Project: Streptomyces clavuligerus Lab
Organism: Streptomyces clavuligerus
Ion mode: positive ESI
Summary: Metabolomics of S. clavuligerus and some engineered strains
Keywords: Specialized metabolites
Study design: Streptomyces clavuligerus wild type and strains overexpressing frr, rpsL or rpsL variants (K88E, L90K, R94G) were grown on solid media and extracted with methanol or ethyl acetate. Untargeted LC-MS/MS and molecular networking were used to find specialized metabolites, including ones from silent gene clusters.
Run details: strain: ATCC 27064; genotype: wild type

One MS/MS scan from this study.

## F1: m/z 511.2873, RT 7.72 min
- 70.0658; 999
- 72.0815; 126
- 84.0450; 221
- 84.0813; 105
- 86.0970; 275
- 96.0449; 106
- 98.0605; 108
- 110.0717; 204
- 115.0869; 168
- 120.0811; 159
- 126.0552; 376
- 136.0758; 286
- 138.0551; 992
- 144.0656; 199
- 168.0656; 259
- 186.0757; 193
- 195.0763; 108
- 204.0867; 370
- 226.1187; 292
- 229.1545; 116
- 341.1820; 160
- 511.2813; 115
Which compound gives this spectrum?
Ion formula probably C23H39N6O7+. This spectrum alone may not be enough to confirm it. Estimated probability 0.78.
Peak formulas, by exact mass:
m/z 70.0658 C4H8N+
m/z 72.0815 C4H10N+
m/z 84.0450 C4H6NO+
m/z 84.0813 C5H10N+
m/z 86.0970 C5H12N+
m/z 96.0449 C5H6NO+
m/z 98.0605 C5H8NO+
m/z 110.0717 C5H8N3+
m/z 115.0869 C5H11N2O+
m/z 120.0811 C8H10N+
m/z 126.0552 C6H8NO2+
m/z 136.0758 C8H10NO+
m/z 138.0551 C7H8NO2+
m/z 144.0656 C6H10NO3+
m/z 168.0656 C8H10NO3+
m/z 186.0757 C8H12NO4+
m/z 195.0763 C9H11N2O3+
m/z 204.0867 C8H14NO5+
m/z 226.1187 C10H16N3O3+
m/z 229.1545 C11H21N2O3+
m/z 341.1820 C15H25N4O5+
